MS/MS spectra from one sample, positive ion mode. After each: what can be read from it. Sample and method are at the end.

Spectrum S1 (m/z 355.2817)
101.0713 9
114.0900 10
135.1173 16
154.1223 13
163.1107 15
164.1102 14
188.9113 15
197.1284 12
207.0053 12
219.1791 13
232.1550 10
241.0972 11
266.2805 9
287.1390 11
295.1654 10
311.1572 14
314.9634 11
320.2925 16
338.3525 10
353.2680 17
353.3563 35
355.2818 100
Fragments with one fitting formula: 135.1173 C10H15+, 101.0713 C4H9N2O+. No formula scored well. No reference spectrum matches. Observed at 543 s.

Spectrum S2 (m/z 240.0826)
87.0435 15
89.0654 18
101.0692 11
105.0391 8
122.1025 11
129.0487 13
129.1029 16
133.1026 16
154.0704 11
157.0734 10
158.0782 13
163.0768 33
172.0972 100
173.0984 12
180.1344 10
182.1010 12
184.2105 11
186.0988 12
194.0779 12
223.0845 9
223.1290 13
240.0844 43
Mass differences fit CH2O2 to 194.0779. Fragments with one fitting formula: 87.0435 C4H7O2+. No formula scored well. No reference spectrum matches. Observed at 558 s.

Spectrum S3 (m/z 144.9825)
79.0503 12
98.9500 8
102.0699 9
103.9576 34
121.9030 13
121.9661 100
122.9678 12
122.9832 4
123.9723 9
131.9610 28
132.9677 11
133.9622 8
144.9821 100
Reads as inorganic or metal-containing ion. Observed at 562 s.

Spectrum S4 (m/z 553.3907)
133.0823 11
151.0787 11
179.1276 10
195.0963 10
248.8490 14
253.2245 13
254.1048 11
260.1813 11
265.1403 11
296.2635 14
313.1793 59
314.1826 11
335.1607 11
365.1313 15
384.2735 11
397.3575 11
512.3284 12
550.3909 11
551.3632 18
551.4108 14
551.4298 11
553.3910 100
Tentative composition C30H58NaO5S+. This ion alone may not settle the call. Observed at 562 s.

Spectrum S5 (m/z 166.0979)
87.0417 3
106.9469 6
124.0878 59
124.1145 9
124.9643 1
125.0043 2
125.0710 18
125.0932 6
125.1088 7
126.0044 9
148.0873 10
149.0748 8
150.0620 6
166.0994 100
Mass differences fit H2O to 148.0873, C2H2O to 124.0878. Ranked ion formulas (unconfirmed): C8H12N3O+ 0.91. Top candidate: [M+H]+ of C8H11N3O. Under C8H12N3O+: assigned ions: 148.0873 C8H10N3+, 125.0710 C6H9N2O+, 124.0878 C6H10N3+. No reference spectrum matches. Observed at 564 s.

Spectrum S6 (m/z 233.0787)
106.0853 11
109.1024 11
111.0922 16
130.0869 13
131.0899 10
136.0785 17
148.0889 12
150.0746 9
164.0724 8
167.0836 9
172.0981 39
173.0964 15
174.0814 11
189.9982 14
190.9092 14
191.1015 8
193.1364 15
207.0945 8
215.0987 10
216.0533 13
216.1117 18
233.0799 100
Mass differences fit NH3 to 216.0533. Fragments with one fitting formula: 111.0922 C6H11N2+, 109.1024 C8H13+, 106.0853 C4H12NO2+. No formula scored well. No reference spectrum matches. Observed at 567 s.

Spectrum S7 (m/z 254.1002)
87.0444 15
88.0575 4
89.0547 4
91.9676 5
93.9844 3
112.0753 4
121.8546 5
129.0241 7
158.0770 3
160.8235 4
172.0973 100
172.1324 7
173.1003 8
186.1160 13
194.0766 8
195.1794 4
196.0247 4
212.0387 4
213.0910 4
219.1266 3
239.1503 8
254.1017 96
[M+Na]+ of C10H17NO5; best candidate, uncertain: 2-[acetyl(2-acetyloxyethyl)amino]ethyl acetate, CC(=O)OCCN(CCOC(C)=O)C(C)=O. Class: Carboxylic acids and derivatives. A better scan would help confirm this. Observed at 570 s.
Annotated peaks: m/z 87.0444 C4H7O2+; m/z 172.0973 C8H14NO3+ (C2H3NaO2 lost); m/z 254.1017 C10H17NNaO5+ precursor
Structure candidates for C10H17NO5 [M+Na]+, most likely first: 2-[acetyl(2-acetyloxyethyl)amino]ethyl acetate, CC(=O)OCCN(CCOC(C)=O)C(C)=O (54%); none of these (46%)

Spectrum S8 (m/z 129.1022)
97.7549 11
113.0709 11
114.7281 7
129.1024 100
Composition C6H13N2O+; not identified further. A better scan would help confirm this. Observed at 572 s.

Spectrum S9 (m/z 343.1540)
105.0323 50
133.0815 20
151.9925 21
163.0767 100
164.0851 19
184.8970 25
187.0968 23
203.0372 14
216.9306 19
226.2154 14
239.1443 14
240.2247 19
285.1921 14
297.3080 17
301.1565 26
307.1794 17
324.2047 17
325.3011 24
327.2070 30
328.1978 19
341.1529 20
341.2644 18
Likely formula C20H22O5 ([M+H]+, ion C20H23O5+). Much of the strong signal is not assigned to this ion. Observed at 573 s.

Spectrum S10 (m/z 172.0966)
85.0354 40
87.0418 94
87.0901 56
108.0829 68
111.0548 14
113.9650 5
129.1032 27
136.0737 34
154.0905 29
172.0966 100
Tentative composition C8H14NO3+. A better scan would help confirm this. Observed at 574 s.

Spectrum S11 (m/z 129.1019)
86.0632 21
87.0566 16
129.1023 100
Composition C6H13N2O+; not identified further. A better scan would help confirm this. Observed at 578 s.

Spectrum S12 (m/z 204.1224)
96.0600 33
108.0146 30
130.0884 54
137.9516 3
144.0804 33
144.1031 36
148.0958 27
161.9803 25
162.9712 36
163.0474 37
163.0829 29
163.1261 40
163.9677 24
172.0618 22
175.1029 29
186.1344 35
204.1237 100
Tentative composition C9H18NO4+. A better scan would help confirm this. Much of the strong signal is not assigned to this ion. Observed at 578 s.

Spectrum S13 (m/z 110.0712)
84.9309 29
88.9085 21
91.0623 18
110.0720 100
Tentative composition C5H8N3+. Possibly formed in the source. Observed at 582 s.

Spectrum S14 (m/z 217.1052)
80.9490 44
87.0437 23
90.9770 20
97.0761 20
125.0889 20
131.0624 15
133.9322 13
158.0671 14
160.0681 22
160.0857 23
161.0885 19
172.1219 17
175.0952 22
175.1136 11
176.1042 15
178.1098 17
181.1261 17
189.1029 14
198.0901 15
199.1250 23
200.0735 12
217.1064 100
Mass differences fit C2H2O to 175.0952. Fragments with one fitting formula: 97.0761 C5H9N2+, 87.0437 C4H7O2+. No formula scored well. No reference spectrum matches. Observed at 582 s.

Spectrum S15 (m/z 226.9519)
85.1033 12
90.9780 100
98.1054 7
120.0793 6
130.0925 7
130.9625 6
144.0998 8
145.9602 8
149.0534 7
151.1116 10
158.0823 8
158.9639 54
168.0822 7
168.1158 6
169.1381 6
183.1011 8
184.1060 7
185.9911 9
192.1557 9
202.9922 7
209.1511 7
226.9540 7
Reads as salt cluster ion (C3HO4F3Na3+). A better scan would help confirm this. Observed at 586 s.

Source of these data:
Organism or sample type: Homo sapiens
Acquired on: maXis (Bruker Daltonics maXis series)
Preparation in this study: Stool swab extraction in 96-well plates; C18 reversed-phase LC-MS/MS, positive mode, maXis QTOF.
Material: human stool
Dataset: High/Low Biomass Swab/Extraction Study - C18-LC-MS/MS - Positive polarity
